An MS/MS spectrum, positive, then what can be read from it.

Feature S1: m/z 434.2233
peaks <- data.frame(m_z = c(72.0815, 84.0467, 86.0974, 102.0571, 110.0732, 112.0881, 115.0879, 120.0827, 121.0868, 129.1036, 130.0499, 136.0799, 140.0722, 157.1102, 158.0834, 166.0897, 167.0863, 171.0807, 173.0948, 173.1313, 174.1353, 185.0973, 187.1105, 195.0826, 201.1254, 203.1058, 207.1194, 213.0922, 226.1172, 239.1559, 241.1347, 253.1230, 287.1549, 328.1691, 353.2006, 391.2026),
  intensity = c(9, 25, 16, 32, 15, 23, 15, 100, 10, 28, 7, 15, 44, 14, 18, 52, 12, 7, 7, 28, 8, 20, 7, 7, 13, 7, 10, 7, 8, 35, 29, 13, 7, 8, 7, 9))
Small ions: 130.0499 C5H8NO3+, 86.0974 C5H12N+, 72.0815 C4H10N+. Commonly read as 86.0974 (leucine or isoleucine immonium), though other structures fit. tR 2.7 min.

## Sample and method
Organism: Mus musculus
Acquired on: impact
Method: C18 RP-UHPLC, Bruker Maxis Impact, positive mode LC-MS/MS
Tags: GNPS, Metabolomics, mus musculus
